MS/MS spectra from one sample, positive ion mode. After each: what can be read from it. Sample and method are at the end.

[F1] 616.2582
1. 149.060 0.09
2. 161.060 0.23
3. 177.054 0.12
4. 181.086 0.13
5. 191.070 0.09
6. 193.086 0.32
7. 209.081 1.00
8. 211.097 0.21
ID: [M+NH4]+ of C28H38O14; a weak lead is COc1cc(C=CCO)cc(OC)c1OC(CO)C(O)c1cc(OC)c(OC2OC(CO)C(O)C(O)C2O)c(OC)c1 or something close to it. Likely class: Lignan glycosides. RT = 277 s.
Annotated peaks: 149.060 = C9H9O2+; 161.060 = C10H9O2+; 177.054 = C10H9O3+; 181.086 = C10H13O3+; 191.070 = C11H11O3+; 193.086 = C11H13O3+; 209.081 = C11H13O4+; 211.097 = C11H15O4+
Possible structures for C28H38O14 [M+NH4]+ (probability): COc1cc(C=CCO)cc(OC)c1OC(CO)C(O)c1cc(OC)c(OC2OC(CO)C(O)C(O)C2O)c(OC)c1 (0.11); COc1cc(C(O)C(COC2OC(CO)C(O)C(O)C2O)Oc2c(OC)cc(C=CCO)cc2OC)cc(OC)c1O (0.09); COc1cc(C(O)C(CO)Oc2c(OC)cc(C=CCOC3OC(CO)C(O)C(O)C3O)cc2OC)cc(OC)c1O (0.04); COc1cc(C(O)C(COC2C(O)OC(CO)C(O)C2O)Oc2c(OC)cc(C=CCO)cc2OC)cc(OC)c1O (0.03); none of these (0.73)

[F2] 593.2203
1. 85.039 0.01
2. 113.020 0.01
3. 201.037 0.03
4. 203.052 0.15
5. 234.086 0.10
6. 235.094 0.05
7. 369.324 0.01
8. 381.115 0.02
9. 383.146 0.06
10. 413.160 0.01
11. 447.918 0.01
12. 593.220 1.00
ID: [M+Na]+ of C27H38O13; a weak lead is Rourinoside, COc1cc(C(OC2OC(CO)C(O)C(O)C2O)C(CO)Oc2c(OC)cc(CCCO)cc2OC)ccc1O or something close to it. Likely class: Lignan glycosides. RT = 276 s.
Annotated peaks: 113.020 = C3H6NaO3+; 201.037 = C6H10NaO6+; 203.052 = C6H12NaO6+; 234.086 = C11H15NaO4+•; 235.094 = C11H16NaO4+; 381.115 = C16H22NaO9+; 383.146 = C20H24NaO6+; 413.160 = C21H26NaO7+; 593.220 = C27H38NaO13+ (precursor)
Possible structures for C27H38O13 [M+Na]+ (probability): Rourinoside, COc1cc(C(OC2OC(CO)C(O)C(O)C2O)C(CO)Oc2c(OC)cc(CCCO)cc2OC)ccc1O (0.42); none of these (0.58)

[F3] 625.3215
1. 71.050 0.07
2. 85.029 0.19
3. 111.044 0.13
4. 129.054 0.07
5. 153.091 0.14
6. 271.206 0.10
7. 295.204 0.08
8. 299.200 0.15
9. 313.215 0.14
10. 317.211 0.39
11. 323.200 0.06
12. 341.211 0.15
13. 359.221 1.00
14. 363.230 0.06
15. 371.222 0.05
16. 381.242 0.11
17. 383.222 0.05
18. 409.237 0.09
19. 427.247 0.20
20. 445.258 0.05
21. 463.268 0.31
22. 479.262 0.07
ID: Likely formula C32H48O12 ([M+H]+, ion C32H49O12+). RT = 274 s.
Annotated peaks: 71.050 = C4H7O+; 85.029 = C4H5O2+; 111.044 = C6H7O2+; 129.054 = C6H9O3+; 153.091 = C9H13O2+; 271.206 = C19H27O+; 295.204 = C21H27O+; 299.200 = C20H27O2+; 313.215 = C21H29O2+; 317.211 = C20H29O3+; 323.200 = C22H27O2+; 341.211 = C22H29O3+; 359.221 = C22H31O4+; 371.222 = C23H31O4+; 381.242 = C25H33O3+; 383.222 = C24H31O4+; 427.247 = C26H35O5+; 445.258 = C26H37O6+; 463.268 = C26H39O7+

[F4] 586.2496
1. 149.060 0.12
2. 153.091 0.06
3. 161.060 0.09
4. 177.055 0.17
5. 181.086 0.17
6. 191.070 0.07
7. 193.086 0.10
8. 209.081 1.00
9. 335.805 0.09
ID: [M+NH4]+ of C27H36O13; a weak lead is Citrusin B, COc1cc(C(O)C(CO)Oc2c(OC)cc(C=CCO)cc2OC)ccc1OC1OC(CO)C(O)C(O)C1O or something close to it. RT = 277 s.
Annotated peaks: 149.060 = C9H9O2+; 153.091 = C9H13O2+; 161.060 = C10H9O2+; 177.055 = C10H9O3+; 181.086 = C10H13O3+; 191.070 = C11H11O3+; 193.086 = C11H13O3+; 209.081 = C11H13O4+
Possible structures for C27H36O13 [M+NH4]+ (probability): Citrusin B, COc1cc(C(O)C(CO)Oc2c(OC)cc(C=CCO)cc2OC)ccc1OC1OC(CO)C(O)C(O)C1O (0.30); Guaiacylglycerol beta-sinapyl ether 7-O-glucoside, COc1cc(C(OC2OC(CO)C(O)C(O)C2O)C(CO)Oc2c(OC)cc(C=CCO)cc2OC)ccc1O (0.11); COc1cc(C(O)C(CO)Oc2c(OC)cc(C=CCOC3OC(CO)C(O)C(O)C3O)cc2OC)ccc1O (0.03); none of these (0.56)

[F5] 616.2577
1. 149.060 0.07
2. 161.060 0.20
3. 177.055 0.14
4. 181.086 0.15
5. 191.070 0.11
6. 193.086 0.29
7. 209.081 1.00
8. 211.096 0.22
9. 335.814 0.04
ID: [M+NH4]+ of C28H38O14; a weak lead is COc1cc(C=CCO)cc(OC)c1OC(CO)C(O)c1cc(OC)c(OC2OC(CO)C(O)C(O)C2O)c(OC)c1 or something close to it. Likely class: Lignan glycosides. RT = 276 s.
Annotated peaks: 149.060 = C9H9O2+; 161.060 = C10H9O2+; 177.055 = C10H9O3+; 181.086 = C10H13O3+; 191.070 = C11H11O3+; 193.086 = C11H13O3+; 209.081 = C11H13O4+; 211.096 = C11H15O4+
Possible structures for C28H38O14 [M+NH4]+ (probability): COc1cc(C=CCO)cc(OC)c1OC(CO)C(O)c1cc(OC)c(OC2OC(CO)C(O)C(O)C2O)c(OC)c1 (0.11); COc1cc(C(O)C(COC2OC(CO)C(O)C(O)C2O)Oc2c(OC)cc(C=CCO)cc2OC)cc(OC)c1O (0.09); COc1cc(C(O)C(CO)Oc2c(OC)cc(C=CCOC3OC(CO)C(O)C(O)C3O)cc2OC)cc(OC)c1O (0.04); COc1cc(C(O)C(COC2C(O)OC(CO)C(O)C2O)Oc2c(OC)cc(C=CCO)cc2OC)cc(OC)c1O (0.03); none of these (0.73)

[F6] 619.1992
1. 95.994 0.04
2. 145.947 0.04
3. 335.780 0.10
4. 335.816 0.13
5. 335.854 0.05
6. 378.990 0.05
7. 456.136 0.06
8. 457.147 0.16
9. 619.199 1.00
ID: Best ion formula, uncertain: C28H36NaO14+. RT = 276 s

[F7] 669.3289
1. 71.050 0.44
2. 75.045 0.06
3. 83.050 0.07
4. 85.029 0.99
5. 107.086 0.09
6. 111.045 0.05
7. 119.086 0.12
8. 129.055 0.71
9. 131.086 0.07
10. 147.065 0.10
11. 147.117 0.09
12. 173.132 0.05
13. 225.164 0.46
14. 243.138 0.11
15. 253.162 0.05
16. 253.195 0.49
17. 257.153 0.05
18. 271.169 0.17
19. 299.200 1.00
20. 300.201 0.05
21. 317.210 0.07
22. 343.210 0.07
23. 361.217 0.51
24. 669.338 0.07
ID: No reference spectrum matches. Tentative formulas, best first: C37H49O11+ (94% of fragment height). By mass alone: 147.117 C11H15+, 131.086 C10H11+, 119.086 C9H11+, 111.045 C6H7O2+, 107.086 C8H11+, 85.029 C4H5O2+, 83.050 C5H7O+, 75.045 C3H7O2+, 71.050 C4H7O+. RT = 275 s

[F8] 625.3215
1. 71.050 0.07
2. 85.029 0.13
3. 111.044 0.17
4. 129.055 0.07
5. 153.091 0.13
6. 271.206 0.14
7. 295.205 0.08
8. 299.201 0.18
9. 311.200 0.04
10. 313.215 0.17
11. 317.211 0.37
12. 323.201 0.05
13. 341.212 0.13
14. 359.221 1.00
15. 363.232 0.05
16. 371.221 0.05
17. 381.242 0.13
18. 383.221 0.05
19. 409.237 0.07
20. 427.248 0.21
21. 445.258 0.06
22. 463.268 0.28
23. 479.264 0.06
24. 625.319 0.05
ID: Likely formula C32H48O12 ([M+H]+, ion C32H49O12+). RT = 275 s.
Annotated peaks: 71.050 = C4H7O+; 85.029 = C4H5O2+; 111.044 = C6H7O2+; 129.055 = C6H9O3+; 153.091 = C9H13O2+; 271.206 = C19H27O+; 295.205 = C21H27O+; 299.201 = C20H27O2+; 311.200 = C21H27O2+; 317.211 = C20H29O3+; 323.201 = C22H27O2+; 341.212 = C22H29O3+; 359.221 = C22H31O4+; 371.221 = C23H31O4+; 381.242 = C25H33O3+; 383.221 = C24H31O4+; 427.248 = C26H35O5+; 445.258 = C26H37O6+; 463.268 = C26H39O7+; 479.264 = C26H39O8+; 625.319 = C32H49O12+ (precursor)

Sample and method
Organism or sample type: Stokesia
Instrument: Orbitrap Fusion
Setting: botanical garden, adult live plants
Material: stem
Dataset: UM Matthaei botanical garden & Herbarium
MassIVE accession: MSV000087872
